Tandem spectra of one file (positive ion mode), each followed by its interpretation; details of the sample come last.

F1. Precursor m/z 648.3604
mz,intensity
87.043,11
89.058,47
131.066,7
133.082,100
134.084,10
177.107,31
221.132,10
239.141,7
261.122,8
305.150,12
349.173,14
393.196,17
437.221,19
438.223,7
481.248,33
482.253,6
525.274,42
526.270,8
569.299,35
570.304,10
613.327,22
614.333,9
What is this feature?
Losses from the precursor: H2O + NH3 to 613.327. Low-mass fragments fit 89.058 C4H9O2+, 87.043 C4H7O2+. Commonly read as 89.058 (polyethylene glycol unit), though other structures fit. No formula scored well. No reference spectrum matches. Eluted at 4.8 min.

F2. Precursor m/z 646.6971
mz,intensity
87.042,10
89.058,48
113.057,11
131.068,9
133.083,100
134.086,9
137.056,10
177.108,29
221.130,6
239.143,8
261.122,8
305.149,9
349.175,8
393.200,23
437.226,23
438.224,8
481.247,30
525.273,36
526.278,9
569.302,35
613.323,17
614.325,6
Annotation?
Low-mass fragments fit 89.058 C4H9O2+, 87.042 C4H7O2+. Commonly read as 89.058 (polyethylene glycol unit), though other structures fit. No formula scored well. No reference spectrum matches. Eluted at 4.8 min.

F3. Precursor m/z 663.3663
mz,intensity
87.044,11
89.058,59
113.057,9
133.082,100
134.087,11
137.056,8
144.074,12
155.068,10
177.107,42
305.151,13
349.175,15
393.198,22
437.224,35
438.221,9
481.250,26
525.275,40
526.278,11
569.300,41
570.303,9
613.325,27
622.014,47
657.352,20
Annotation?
Low-mass fragments fit 89.058 C4H9O2+, 87.044 C4H7O2+. Commonly read as 89.058 (polyethylene glycol unit), though other structures fit. No formula scored well. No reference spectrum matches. Eluted at 4.8 min.

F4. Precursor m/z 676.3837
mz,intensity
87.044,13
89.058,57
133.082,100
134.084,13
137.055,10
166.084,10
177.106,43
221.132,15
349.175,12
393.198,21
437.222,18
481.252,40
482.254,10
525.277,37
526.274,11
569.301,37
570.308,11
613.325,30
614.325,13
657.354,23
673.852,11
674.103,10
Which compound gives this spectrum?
Low-mass fragments fit 89.058 C4H9O2+, 87.044 C4H7O2+. Commonly read as 89.058 (polyethylene glycol unit), though other structures fit. No formula scored well. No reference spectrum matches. Eluted at 4.8 min.

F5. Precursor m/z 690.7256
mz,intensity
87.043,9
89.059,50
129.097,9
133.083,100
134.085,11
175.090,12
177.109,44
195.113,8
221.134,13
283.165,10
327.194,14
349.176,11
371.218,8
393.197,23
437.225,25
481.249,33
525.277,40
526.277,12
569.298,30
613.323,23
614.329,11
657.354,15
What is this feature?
Low-mass fragments fit 89.059 C4H9O2+, 87.043 C4H7O2+. Commonly read as 89.059 (polyethylene glycol unit), though other structures fit. No formula scored well. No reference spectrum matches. Eluted at 4.8 min.

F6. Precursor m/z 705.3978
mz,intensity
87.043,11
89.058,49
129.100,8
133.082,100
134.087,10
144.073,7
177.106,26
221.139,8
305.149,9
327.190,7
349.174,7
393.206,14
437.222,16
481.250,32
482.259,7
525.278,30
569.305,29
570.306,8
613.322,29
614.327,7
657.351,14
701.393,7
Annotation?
Low-mass fragments fit 89.058 C4H9O2+, 87.043 C4H7O2+. Commonly read as 89.058 (polyethylene glycol unit), though other structures fit. No formula scored well. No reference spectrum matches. Eluted at 4.8 min.

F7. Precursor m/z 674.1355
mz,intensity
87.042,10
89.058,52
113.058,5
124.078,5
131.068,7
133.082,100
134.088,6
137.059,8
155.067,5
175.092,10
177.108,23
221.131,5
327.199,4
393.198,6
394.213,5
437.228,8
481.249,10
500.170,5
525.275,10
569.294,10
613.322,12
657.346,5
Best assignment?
Low-mass fragments fit 89.058 C4H9O2+, 87.042 C4H7O2+. Commonly read as 89.058 (polyethylene glycol unit), though other structures fit. No formula scored well. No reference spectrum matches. Eluted at 4.8 min.

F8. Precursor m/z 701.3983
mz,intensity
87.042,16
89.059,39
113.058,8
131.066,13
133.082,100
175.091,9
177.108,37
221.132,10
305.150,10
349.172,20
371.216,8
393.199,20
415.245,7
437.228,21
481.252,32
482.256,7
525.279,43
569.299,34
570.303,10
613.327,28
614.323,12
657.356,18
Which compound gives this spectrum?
Low-mass fragments fit 89.059 C4H9O2+, 87.042 C4H7O2+. Commonly read as 89.059 (polyethylene glycol unit), though other structures fit. No formula scored well. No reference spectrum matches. Eluted at 4.8 min.

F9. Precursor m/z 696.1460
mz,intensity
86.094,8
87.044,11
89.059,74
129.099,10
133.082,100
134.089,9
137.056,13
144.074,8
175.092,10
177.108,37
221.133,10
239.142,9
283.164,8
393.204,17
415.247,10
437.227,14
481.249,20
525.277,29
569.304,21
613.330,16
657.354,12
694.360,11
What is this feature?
Low-mass fragments fit 89.059 C4H9O2+, 87.044 C4H7O2+. Commonly read as 89.059 (polyethylene glycol unit), though other structures fit. No formula scored well. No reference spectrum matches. Eluted at 4.9 min.

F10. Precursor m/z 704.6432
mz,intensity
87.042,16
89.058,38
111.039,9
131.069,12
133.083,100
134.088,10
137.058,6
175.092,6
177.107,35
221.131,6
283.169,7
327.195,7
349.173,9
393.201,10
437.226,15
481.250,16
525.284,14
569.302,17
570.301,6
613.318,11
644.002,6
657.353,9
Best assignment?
Low-mass fragments fit 89.058 C4H9O2+, 87.042 C4H7O2+. Commonly read as 89.058 (polyethylene glycol unit), though other structures fit. No formula scored well. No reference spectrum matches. Eluted at 4.9 min.

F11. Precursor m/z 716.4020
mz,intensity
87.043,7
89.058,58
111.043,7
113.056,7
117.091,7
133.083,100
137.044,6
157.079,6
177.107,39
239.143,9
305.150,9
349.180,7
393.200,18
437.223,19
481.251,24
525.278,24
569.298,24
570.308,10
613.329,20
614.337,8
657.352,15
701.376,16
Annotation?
Low-mass fragments fit 89.058 C4H9O2+, 87.043 C4H7O2+. Commonly read as 89.058 (polyethylene glycol unit), though other structures fit. No formula scored well. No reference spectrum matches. Eluted at 4.9 min.

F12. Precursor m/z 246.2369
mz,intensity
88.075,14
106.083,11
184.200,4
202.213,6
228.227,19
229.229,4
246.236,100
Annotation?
Losses from the precursor: H2O to 228.227. No formula scored well. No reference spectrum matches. Eluted at 5.0 min.

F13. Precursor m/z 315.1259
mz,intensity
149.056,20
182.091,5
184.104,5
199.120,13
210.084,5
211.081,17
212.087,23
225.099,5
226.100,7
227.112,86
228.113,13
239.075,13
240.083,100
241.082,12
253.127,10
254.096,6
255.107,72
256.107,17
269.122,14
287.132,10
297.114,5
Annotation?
Losses from the precursor: CO to 287.132, CH2O2 to 269.122, C2H4O2 to 255.107. No formula scored well. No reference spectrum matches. Eluted at 5.0 min.

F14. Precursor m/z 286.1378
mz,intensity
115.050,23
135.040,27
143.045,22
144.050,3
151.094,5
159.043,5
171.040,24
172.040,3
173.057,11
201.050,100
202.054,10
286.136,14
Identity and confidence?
Formula candidates: C12H20N3O5+ (score 0.30, explains 81%). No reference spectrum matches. Eluted at 6.0 min.

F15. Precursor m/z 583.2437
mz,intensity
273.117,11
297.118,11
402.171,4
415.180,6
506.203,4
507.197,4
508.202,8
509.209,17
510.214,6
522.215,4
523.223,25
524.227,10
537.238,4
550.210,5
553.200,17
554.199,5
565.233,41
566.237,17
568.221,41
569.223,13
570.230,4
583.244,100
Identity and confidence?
Losses from the precursor: H2O to 565.233, CH2O2 to 537.238, C2H4O2 to 523.223. No formula scored well. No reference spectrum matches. Eluted at 6.3 min.

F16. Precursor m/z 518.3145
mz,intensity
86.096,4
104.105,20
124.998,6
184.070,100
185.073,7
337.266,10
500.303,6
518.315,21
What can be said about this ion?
Ion formula probably C24H50NNaO7P+. Another ion of the same compound would help confirm this. (p = 0.65). Eluted at 6.5 min.
Fragment ions: 518.315 = C24H50NNaO7P+ precursor; 86.096 = C5H12N+

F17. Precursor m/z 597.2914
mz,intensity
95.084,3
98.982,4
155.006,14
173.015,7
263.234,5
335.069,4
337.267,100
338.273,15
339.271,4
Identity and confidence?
Ion formula probably C25H49NaO12P+. What was isolated is the M+2 isotope of that ion. (p = 0.55). Eluted at 6.5 min.

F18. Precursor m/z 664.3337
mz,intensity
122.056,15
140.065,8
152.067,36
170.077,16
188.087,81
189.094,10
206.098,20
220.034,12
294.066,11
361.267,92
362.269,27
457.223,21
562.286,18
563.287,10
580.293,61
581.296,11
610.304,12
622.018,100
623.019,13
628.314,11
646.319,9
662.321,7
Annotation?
Losses from the precursor: 2 H2O to 628.314, 3 H2O to 610.304. No formula scored well. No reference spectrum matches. Eluted at 6.6 min.

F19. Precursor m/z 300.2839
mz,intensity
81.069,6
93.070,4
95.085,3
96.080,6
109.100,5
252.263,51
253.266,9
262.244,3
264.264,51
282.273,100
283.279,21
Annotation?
Losses from the precursor: H2O to 282.273, 2 H2O to 264.264. No formula scored well. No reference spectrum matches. Eluted at 6.6 min.

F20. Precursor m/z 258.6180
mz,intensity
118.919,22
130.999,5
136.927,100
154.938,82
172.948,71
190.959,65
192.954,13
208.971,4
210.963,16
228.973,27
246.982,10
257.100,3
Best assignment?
Likely inorganic or metal-containing ion. (p = 0.80). Eluted at 6.7 min.

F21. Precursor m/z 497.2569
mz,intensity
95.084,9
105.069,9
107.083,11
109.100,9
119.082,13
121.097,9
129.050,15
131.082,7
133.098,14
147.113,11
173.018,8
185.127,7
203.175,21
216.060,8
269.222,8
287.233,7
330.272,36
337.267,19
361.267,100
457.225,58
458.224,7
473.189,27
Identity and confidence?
Ion formula probably C24H43NaO7P+. Another ion of the same compound would help confirm this. (p = 0.70). Eluted at 6.7 min.
Fragment ions: 287.233 = C18H32NaO+; 129.050 = C4H10NaO3+

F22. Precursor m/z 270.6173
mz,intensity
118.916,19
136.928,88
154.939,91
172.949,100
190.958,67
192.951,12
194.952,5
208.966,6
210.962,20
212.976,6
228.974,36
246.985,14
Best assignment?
Likely inorganic or metal-containing ion. (p = 0.80). Eluted at 6.8 min.

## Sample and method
Source given for the study: food metagenome
MS platform: maXis
Sample: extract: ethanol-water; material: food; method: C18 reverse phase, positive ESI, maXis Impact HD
Dataset: GFOP - Food - Plate1-26;28
